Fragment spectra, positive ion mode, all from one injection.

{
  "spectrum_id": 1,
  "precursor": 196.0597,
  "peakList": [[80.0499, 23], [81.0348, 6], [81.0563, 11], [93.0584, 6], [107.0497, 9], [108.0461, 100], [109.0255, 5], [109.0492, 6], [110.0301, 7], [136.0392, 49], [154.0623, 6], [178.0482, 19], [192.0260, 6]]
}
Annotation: Likely N-Acetyl Mesalazine, CC(=O)Nc1ccc(O)c(C(=O)O)c1 (C9H9NO4, [M+H]+). Class: Benzene and substituted derivatives. Confidence 0.83. Observed at 2.9 min.
Possible structures for C9H9NO4 [M+H]+ (probability): N-Acetyl Mesalazine, CC(=O)Nc1ccc(O)c(C(=O)O)c1 (0.83) | not listed (0.17)

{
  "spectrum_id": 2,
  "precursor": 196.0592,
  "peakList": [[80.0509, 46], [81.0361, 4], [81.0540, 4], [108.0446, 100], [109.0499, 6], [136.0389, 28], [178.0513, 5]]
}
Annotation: Likely N-Acetyl Mesalazine, CC(=O)Nc1ccc(O)c(C(=O)O)c1 (C9H9NO4, [M+H]+). Class: Benzene and substituted derivatives. Confidence 0.84. Observed at 2.9 min.
Possible structures for C9H9NO4 [M+H]+ (probability): N-Acetyl Mesalazine, CC(=O)Nc1ccc(O)c(C(=O)O)c1 (0.84) | not listed (0.16)

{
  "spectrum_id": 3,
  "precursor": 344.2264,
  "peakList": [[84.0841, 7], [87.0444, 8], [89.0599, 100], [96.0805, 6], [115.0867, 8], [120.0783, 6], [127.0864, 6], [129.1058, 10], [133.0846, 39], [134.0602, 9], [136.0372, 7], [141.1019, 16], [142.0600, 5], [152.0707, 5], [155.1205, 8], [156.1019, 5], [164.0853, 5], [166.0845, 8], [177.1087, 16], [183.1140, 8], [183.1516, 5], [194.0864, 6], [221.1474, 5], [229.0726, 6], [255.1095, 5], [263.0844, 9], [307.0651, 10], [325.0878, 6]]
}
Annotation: Tentatively heptaethylene glycol, OCCOCCOCCOCCOCCOCCOCCO (C14H30O8, [M+NH4]+). Class: Organooxygen compounds. Confidence 0.56. Observed at 3.0 min.
Possible structures for C14H30O8 [M+NH4]+ (probability): heptaethylene glycol, OCCOCCOCCOCCOCCOCCOCCO (0.56) | not listed (0.44)

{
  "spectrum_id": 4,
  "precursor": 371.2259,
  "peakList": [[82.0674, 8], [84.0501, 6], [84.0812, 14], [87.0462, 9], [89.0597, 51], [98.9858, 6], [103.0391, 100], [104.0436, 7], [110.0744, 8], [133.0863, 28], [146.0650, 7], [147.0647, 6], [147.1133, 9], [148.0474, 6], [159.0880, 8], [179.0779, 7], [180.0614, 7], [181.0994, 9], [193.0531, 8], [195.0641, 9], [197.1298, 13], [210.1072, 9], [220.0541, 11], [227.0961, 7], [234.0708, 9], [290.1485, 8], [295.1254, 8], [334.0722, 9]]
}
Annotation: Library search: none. No confident formula. Fragments with one fitting formula: 103.0391 C4H7O3+, 89.0597 C4H9O2+, 84.0812 C5H10N+. Often a marker: 89.0597 (polyethylene glycol unit); isomers are possible. Observed at 3.1 min.

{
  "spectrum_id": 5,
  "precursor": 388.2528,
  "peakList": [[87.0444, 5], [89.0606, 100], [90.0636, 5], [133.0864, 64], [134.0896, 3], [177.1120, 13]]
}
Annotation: The ion is C16H38NO9+. Observed at 3.1 min.

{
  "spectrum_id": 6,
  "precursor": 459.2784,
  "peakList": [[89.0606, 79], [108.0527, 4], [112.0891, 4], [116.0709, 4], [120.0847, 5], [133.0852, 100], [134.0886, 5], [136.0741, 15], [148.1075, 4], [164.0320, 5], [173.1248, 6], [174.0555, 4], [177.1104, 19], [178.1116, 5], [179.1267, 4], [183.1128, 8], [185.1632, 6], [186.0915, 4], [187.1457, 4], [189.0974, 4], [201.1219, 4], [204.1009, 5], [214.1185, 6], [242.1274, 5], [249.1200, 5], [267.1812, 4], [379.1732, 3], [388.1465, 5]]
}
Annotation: Ion formula probably C20H43O11+. This ion alone may not settle the call. Confidence 0.68. Observed at 3.3 min.

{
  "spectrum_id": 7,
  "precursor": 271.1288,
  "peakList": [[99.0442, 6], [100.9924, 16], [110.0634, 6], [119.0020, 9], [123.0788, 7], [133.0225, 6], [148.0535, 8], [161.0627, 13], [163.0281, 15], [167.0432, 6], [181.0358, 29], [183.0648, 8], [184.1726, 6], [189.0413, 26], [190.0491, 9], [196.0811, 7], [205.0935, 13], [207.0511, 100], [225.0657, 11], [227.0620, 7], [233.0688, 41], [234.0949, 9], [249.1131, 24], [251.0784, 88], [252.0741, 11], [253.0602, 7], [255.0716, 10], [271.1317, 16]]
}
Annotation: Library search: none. No confident formula. Fragments with one fitting formula: 99.0442 C5H7O2+. Observed at 3.4 min.

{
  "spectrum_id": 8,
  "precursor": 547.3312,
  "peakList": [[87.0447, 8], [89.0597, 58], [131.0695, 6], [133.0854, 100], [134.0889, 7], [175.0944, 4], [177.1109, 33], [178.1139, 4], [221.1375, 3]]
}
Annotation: Tentatively dodecaethylene glycol, OCCOCCOCCOCCOCCOCCOCCOCCOCCOCCOCCOCCO (C24H50O13, [M+H]+). Class: Organooxygen compounds. Confidence 0.69. Observed at 3.5 min.
Possible structures for C24H50O13 [M+H]+ (probability): dodecaethylene glycol, OCCOCCOCCOCCOCCOCCOCCOCCOCCOCCOCCOCCO (0.69) | not listed (0.31)

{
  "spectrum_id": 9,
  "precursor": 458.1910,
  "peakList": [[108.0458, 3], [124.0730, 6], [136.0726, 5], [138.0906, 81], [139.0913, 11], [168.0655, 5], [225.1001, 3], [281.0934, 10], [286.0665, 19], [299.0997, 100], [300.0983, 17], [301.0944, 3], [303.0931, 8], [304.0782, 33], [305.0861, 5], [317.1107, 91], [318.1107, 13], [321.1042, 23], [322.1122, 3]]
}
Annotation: Ion formula probably C23H28N3O7+. Confidence 0.82. Observed at 3.5 min.

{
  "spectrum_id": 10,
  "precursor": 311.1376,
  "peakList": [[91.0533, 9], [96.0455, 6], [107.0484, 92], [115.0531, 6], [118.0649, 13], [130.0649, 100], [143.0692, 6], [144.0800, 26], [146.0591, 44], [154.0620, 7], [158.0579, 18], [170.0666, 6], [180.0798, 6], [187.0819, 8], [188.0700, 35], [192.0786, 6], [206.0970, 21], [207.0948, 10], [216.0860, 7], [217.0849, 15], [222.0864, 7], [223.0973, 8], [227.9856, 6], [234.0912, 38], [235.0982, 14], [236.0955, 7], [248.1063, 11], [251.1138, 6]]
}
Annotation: Tentatively O=C(O)C(Cc1c[nH]c2ccccc12)NCc1ccc(O)cc1 or a related isomer (C18H18N2O3, [M+H]+). Confidence 0.51. Observed at 3.5 min.
Possible structures for C18H18N2O3 [M+H]+ (probability): O=C(O)C(Cc1c[nH]c2ccccc12)NCc1ccc(O)cc1 (0.28) | O=C(O)C(Cc1c[nH]c2ccccc12)NCc1ccccc1O (0.04) | not listed (0.68)

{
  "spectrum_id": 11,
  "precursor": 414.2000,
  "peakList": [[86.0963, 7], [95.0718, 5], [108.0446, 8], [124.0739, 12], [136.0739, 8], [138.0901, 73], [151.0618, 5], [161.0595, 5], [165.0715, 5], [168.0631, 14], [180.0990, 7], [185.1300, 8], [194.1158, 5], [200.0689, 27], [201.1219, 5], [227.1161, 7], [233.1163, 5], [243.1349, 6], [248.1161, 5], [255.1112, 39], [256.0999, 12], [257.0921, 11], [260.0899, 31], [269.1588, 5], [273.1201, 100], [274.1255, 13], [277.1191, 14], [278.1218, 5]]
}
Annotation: Ion formula probably C22H28N3O5+. A better scan would help confirm this. Confidence 0.71. Observed at 3.6 min.

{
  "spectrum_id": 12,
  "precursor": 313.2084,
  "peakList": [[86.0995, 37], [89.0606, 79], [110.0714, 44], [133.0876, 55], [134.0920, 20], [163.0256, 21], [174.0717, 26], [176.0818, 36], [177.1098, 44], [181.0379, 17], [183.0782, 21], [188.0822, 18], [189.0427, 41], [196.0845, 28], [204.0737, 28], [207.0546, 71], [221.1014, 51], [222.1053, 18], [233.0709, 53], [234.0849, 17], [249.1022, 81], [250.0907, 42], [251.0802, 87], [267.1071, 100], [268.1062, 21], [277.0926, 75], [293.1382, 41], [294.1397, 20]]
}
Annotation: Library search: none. No confident formula. Observed at 3.6 min.

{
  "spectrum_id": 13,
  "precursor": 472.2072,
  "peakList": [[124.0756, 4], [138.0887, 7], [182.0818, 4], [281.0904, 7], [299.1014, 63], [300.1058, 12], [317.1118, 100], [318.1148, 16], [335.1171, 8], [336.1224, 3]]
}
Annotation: Ion formula probably C24H30N3O7+. Confidence 0.51. Observed at 3.6 min.

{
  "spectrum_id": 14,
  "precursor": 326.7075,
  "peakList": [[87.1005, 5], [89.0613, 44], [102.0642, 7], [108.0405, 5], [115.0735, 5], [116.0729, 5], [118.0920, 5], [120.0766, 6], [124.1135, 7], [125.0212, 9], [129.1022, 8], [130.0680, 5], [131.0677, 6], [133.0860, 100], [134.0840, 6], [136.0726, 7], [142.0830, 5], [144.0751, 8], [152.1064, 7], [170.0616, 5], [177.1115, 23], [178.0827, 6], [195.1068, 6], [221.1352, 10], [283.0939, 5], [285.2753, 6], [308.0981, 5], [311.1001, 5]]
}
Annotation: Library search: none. No confident formula. Observed at 3.6 min.

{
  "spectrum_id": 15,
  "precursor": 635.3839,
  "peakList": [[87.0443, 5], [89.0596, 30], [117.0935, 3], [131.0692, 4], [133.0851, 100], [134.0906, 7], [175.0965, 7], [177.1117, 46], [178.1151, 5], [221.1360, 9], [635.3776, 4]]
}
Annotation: Tentatively HO-PEG14-OH, OCCOCCOCCOCCOCCOCCOCCOCCOCCOCCOCCOCCOCCOCCO (C28H58O15, [M+H]+). Class: Organooxygen compounds. Confidence 0.67. Observed at 3.6 min.
Possible structures for C28H58O15 [M+H]+ (probability): HO-PEG14-OH, OCCOCCOCCOCCOCCOCCOCCOCCOCCOCCOCCOCCOCCOCCO (0.67) | not listed (0.33)

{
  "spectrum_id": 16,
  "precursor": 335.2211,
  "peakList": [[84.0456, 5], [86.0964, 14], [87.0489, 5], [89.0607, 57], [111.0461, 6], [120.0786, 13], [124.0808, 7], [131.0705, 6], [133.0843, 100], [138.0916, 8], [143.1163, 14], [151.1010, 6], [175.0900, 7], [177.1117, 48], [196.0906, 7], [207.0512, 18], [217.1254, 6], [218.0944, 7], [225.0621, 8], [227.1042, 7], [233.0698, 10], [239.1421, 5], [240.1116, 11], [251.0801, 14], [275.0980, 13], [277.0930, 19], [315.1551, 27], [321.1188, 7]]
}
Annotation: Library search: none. No confident formula. Fragments with one fitting formula: 86.0964 C5H12N+. Observed at 3.6 min.

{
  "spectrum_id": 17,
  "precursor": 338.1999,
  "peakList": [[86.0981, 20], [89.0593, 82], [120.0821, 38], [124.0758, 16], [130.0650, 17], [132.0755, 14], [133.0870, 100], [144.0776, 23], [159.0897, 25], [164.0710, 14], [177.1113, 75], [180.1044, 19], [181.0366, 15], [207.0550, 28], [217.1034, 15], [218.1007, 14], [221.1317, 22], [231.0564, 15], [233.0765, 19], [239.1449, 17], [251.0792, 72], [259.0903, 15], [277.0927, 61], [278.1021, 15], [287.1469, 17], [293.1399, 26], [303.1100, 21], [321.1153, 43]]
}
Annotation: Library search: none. No confident formula. Fragments with one fitting formula: 130.0650 C9H8N+, 124.0758 C7H10NO+, 89.0593 C4H9O2+. Often a marker: 130.0650 (indole methylene), 89.0593 (polyethylene glycol unit); isomers are possible. Observed at 3.6 min.

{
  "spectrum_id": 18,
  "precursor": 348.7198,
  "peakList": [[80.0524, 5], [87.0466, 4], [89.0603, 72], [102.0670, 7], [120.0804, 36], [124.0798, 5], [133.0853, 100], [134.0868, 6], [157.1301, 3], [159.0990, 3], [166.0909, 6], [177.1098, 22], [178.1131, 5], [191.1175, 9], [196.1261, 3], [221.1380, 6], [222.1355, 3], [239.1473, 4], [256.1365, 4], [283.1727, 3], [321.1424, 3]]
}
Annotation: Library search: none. No confident formula. Fragments with one fitting formula: 120.0804 C8H10N+, 89.0603 C4H9O2+. Often a marker: 120.0804 (phenylalanine immonium), 89.0603 (polyethylene glycol unit); isomers are possible. Observed at 3.7 min.

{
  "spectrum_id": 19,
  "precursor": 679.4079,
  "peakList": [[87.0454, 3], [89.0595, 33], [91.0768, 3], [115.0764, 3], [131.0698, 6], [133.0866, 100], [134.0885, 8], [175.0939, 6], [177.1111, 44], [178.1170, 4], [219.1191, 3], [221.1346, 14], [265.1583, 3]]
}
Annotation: Ion formula probably C30H63O16+. A better scan would help confirm this. Observed at 3.7 min.

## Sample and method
Listed for the study as a whole: Homo sapiens, Bacteria
Instrument: Orbitrap Fusion
Preparation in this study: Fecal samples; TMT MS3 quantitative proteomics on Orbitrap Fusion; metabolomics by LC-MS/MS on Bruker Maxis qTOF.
Study: UC Severity Multiomics MSV000082094
